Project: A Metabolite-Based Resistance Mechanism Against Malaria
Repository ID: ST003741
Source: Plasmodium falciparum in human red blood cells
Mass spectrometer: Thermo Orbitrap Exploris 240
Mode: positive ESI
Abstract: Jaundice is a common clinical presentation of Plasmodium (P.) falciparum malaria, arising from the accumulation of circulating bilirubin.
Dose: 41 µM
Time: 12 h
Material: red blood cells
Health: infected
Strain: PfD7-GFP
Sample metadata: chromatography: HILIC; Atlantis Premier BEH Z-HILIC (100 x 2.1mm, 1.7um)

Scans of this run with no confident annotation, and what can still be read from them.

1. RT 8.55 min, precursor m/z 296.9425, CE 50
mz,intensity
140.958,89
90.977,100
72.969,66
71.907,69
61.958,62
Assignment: Reads as inorganic or metal-containing ion. Estimated probability 0.65.

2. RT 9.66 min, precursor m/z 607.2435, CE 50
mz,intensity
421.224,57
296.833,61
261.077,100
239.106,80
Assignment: Tentative composition C36H35N2O7+. This scan alone may not settle the call.

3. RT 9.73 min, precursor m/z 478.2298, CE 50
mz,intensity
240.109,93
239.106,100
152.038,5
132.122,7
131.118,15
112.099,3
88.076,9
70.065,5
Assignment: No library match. No confident formula. The spectrum may be mixed.

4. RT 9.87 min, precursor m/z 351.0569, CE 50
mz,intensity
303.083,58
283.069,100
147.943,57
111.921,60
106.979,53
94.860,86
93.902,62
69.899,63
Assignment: Reads as inorganic or metal-containing ion. Estimated probability 0.65.

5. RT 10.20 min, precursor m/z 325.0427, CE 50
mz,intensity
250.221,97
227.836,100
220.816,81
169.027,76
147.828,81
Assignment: Reads as inorganic or metal-containing ion. Estimated probability 0.65.

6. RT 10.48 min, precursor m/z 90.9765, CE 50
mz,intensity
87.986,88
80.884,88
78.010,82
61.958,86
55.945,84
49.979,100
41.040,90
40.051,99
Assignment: Reads as inorganic or metal-containing ion. Estimated probability 0.65.

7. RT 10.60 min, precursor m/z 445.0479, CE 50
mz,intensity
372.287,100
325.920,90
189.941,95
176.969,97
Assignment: Reads as inorganic or metal-containing ion. Estimated probability 0.65.

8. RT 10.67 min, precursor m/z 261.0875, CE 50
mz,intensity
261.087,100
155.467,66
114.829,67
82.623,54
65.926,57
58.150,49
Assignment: Ion formula C8H18N2NaO4S+; adduct and structure open. Another ion of the same compound would help confirm this. Much of the strong signal is not assigned to this ion. The spectrum may be mixed.

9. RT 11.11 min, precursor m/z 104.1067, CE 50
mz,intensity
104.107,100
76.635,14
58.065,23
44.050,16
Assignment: Ion formula C5H14NO+; adduct and structure open. Another ion of the same compound would help confirm this. Estimated probability 0.97.
Peak formulas, by exact mass: 104.107: precursor; 58.065: C3H8N+ (C2H6O lost); 44.050: C2H6N+ (C3H8O lost)

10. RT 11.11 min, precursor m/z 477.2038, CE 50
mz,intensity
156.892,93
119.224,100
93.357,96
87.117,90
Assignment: Tentative composition C16H37N4O8S2+. Another ion of the same compound would help confirm this. Much of the strong signal is not assigned to this ion.

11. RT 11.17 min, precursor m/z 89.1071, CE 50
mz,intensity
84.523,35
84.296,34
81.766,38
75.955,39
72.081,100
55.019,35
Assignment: Ion C4H13N2+, likely [M+H]+ of C4H12N2; structure open. Much of the strong signal is not assigned to this ion. The spectrum may be mixed.

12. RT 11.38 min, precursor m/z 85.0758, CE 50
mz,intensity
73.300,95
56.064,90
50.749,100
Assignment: Tentative composition C4H9N2+. Possibly formed in the source. Much of the strong signal is not assigned to this ion.

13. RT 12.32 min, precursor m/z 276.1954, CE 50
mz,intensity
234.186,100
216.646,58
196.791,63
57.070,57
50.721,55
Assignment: Ion formula C17H26NO2+; adduct and structure open. Much of the strong signal is not assigned to this ion.

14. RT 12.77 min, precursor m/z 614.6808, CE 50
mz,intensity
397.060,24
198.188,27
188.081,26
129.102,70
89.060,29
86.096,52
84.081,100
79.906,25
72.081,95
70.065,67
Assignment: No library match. No confident formula. The spectrum may be mixed.

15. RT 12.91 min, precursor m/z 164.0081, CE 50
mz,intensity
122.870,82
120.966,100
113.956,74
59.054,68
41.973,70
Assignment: [M+Na]+ of C2H8NO4P: Ethanolamine phosphate, NCCOP(=O)(O)O. Much of the strong signal is not assigned to this ion.

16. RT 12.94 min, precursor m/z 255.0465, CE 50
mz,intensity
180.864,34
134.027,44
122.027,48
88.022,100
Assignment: [M+H]+ of C7H14N2O4S2; a weak lead is Djenkolic Acid, NC(CSCSCC(N)C(=O)O)C(=O)O or something close to it. Class: Carboxylic acids and derivatives. Estimated probability 0.50.
Candidates for C7H14N2O4S2 [M+H]+, with the chance of each: 0.45 Djenkolic Acid, NC(CSCSCC(N)C(=O)O)C(=O)O; 0.24 NC(CCSSCC(N)C(=O)O)C(=O)O; 0.08 O=C(O)C(CS)NCNC(CS)C(=O)O; 0.04 CC(SSCC(N)C(=O)O)C(N)C(=O)O; 0.03 O=C(O)CSCNCNCSCC(=O)O; 0.16 other
Peak formulas, by exact mass: 134.027: C4H8NO2S+; 122.027: C3H8NO2S+; 88.022: C3H6NS+
